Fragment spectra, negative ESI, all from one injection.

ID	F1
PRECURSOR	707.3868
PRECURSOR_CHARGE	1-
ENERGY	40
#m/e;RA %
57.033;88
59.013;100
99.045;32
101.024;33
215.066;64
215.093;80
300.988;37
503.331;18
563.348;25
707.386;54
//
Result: No formula scored well. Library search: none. tR 5.9 min.

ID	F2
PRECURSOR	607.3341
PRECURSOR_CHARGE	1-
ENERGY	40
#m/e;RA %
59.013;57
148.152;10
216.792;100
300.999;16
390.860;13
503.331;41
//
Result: Ion formula C29H51O13-; adduct and structure open. Another ion of the same compound would help confirm this. Much of the strong signal is not assigned to this ion. tR 5.9 min.

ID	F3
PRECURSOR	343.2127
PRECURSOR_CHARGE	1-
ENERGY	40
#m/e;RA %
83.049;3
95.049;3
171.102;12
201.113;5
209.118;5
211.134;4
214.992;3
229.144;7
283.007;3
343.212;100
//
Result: Ion formula C18H31O6-; adduct and structure open. tR 5.9 min.

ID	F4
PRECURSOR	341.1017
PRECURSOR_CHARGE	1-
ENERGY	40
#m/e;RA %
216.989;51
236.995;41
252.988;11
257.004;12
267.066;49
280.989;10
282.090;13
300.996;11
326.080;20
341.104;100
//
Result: No formula scored well. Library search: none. The spectrum may be mixed. tR 5.9 min.

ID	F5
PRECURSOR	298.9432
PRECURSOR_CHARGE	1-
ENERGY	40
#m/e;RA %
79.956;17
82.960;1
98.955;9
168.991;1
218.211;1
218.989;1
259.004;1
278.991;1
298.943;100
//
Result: Reads as inorganic or metal-containing ion. tR 5.9 min.

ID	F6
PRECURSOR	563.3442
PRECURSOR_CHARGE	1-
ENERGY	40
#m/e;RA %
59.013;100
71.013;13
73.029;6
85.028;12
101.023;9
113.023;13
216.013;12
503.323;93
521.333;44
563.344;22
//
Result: Best ion formula, uncertain: C28H51O11-. Another ion of the same compound would help confirm this. tR 5.9 min.

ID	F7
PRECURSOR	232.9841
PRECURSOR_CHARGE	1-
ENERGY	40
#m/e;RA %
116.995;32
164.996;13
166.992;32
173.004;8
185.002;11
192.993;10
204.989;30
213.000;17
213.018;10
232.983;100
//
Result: Best ion formula, uncertain: C7F7O-. tR 5.9 min.

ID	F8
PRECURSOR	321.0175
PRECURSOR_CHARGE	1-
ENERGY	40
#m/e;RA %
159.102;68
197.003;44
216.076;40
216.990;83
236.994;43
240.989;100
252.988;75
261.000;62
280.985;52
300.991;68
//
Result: No formula scored well. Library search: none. The spectrum may be mixed. tR 6.0 min.

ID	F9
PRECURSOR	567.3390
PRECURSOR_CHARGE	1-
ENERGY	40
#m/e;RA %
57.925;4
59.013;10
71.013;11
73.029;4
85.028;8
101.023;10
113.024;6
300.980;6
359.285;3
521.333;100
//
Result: Best ion formula, uncertain: C27H51O12-. tR 6.0 min.

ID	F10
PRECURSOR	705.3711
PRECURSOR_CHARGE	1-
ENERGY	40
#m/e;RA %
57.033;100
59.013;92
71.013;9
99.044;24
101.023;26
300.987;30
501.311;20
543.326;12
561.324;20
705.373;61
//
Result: No formula scored well. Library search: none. tR 6.0 min.

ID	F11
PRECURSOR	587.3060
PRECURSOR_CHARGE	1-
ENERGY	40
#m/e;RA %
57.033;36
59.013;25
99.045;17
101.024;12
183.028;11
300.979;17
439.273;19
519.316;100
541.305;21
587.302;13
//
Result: No formula scored well. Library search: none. tR 6.0 min.

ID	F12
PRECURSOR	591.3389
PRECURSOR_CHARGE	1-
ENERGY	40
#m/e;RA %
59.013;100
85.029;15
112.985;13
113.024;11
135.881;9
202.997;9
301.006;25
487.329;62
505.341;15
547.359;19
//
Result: Ion formula C29H51O12-; adduct and structure open. Another ion of the same compound would help confirm this. tR 6.0 min.

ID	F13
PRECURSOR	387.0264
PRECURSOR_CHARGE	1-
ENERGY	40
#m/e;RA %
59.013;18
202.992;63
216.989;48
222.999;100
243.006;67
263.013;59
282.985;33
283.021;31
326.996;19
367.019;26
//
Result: Reads as metal adduct ion. The spectrum may be mixed. tR 6.0 min.

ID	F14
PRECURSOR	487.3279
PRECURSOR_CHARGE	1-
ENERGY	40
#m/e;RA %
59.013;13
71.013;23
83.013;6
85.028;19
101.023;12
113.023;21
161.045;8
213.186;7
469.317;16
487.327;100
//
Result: No formula scored well. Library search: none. tR 6.0 min.

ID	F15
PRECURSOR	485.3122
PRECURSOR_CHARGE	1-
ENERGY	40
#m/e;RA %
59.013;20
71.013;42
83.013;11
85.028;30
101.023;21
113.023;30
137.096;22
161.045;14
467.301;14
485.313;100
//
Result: No formula scored well. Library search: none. The spectrum may be mixed. tR 6.0 min.

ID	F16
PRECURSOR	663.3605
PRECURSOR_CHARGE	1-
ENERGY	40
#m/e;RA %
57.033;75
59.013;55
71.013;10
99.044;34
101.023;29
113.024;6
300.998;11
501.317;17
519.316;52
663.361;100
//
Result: No formula scored well. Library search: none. tR 6.1 min.

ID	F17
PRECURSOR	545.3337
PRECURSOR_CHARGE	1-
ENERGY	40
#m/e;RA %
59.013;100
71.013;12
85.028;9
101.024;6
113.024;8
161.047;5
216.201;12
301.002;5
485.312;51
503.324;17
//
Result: Best ion formula, uncertain: C28H49O10-. A better scan would help confirm this. tR 6.1 min.
Peak assignments: 59.013 = C2H3O2-; 71.013 = C3H3O2-; 85.028 = C4H5O2-; 101.024 = C4H5O3-; 113.024 = C5H5O3-

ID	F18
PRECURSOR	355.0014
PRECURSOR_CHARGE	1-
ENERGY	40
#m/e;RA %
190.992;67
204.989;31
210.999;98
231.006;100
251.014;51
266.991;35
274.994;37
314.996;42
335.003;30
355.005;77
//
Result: Probably not a sample metabolite as such: cobalt adduct ion, CoC9H16N2O7S-. The spectrum may be mixed. tR 6.1 min.

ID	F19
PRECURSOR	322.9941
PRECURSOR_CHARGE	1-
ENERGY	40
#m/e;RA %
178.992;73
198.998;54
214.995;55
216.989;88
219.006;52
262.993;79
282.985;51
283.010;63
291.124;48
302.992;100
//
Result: Reads as metal adduct ion. The spectrum may be mixed. tR 6.1 min.

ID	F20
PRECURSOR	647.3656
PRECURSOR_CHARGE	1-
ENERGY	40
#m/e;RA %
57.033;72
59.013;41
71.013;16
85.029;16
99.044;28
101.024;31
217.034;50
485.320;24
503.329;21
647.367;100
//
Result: No formula scored well. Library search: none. tR 6.1 min.

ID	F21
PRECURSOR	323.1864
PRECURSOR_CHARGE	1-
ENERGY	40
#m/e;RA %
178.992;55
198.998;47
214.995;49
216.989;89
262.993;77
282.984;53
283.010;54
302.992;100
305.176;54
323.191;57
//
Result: Best ion formula, uncertain: C18H27O5-. Another ion of the same compound would help confirm this. Much of the strong signal is not assigned to this ion. The spectrum may be mixed. tR 6.1 min.

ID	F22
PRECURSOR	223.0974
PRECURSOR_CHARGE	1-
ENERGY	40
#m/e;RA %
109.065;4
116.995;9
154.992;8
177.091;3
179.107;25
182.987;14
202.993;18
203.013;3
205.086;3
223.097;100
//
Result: Ion formula C12H15O4-; adduct and structure open. tR 6.1 min.

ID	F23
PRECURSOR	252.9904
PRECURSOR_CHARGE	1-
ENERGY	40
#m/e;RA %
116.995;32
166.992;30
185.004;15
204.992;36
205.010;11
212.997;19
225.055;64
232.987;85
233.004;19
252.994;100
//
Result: Probably not a sample metabolite as such: copper adduct ion, CuC9H11O3Na-. The spectrum may be mixed. tR 6.1 min.

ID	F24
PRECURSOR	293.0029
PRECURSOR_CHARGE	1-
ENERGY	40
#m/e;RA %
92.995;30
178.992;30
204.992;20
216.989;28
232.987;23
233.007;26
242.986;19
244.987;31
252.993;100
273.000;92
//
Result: Reads as metal adduct ion. The spectrum may be mixed. tR 6.1 min.

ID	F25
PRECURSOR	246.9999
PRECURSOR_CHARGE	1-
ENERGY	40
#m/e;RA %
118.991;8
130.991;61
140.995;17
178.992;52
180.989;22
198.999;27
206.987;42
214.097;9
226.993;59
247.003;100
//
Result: Mass differences fit HF to 226.993. No formula scored well. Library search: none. The spectrum may be mixed. tR 6.2 min.

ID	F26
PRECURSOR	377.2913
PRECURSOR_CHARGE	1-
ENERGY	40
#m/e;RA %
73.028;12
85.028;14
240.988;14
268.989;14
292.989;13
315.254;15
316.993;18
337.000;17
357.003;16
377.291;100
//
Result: No formula scored well. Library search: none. The spectrum may be mixed. tR 6.2 min.

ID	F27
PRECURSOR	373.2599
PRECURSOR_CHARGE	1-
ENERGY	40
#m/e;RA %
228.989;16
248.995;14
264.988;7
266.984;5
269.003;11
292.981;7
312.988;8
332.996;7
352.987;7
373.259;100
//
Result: Best ion formula, uncertain: C20H37O6-. The spectrum may be mixed. tR 6.2 min.

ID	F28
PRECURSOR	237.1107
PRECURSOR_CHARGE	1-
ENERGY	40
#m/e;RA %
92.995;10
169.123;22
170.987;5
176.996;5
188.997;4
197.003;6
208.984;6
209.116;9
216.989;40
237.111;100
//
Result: Ion formula C11H18NaO4-; adduct and structure open. Another ion of the same compound would help confirm this. The spectrum may be mixed. tR 6.2 min.

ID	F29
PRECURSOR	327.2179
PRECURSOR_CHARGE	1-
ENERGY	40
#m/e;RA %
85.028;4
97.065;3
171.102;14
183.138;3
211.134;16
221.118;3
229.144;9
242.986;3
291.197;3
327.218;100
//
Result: No formula scored well. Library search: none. tR 6.2 min.

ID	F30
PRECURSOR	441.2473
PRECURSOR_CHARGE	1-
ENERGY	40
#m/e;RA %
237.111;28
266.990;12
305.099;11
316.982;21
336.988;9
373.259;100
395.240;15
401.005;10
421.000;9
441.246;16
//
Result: Best ion formula, uncertain: C21H38NaO8-. Another ion of the same compound would help confirm this. The spectrum may be mixed. tR 6.2 min.

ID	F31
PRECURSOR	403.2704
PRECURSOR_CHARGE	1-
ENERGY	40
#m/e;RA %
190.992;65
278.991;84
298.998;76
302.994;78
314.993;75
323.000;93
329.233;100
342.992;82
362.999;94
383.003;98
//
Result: Best ion formula, uncertain: C21H39O7-. Another ion of the same compound would help confirm this. Much of the strong signal is not assigned to this ion. The spectrum may be mixed. tR 6.2 min.

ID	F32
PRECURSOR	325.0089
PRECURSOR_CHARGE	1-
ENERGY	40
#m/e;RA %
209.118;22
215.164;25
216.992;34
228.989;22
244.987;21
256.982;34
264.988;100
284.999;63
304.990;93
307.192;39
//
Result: No formula scored well. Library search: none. The spectrum may be mixed. tR 6.3 min.

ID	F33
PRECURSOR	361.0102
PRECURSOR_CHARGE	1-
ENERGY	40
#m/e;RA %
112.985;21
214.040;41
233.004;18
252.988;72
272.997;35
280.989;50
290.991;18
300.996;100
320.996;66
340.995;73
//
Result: Reads as metal adduct ion. The spectrum may be mixed. tR 6.3 min.

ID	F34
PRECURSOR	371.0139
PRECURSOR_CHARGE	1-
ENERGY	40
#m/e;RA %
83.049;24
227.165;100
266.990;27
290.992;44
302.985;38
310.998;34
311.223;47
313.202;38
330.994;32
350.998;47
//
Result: No formula scored well. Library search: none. The spectrum may be mixed. tR 6.3 min.

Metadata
Organism or sample type: Triticum aestivum
MS platform: Thermo Q Exactive HF-X Orbitrap
Study design: Two high-quality wheat cultivars with different processing quality were compared by untargeted metabolomics of mature grains. The design compares cultivar ZM7698 with ZM22 (the control), with six replicates each, in positive and negative ionisation modes.
Strain: Zhoumai 22
Method: negative polarity, C18
Material: grain
Extract: 80% methanol
This injection: sample source: wheat grains
Dataset: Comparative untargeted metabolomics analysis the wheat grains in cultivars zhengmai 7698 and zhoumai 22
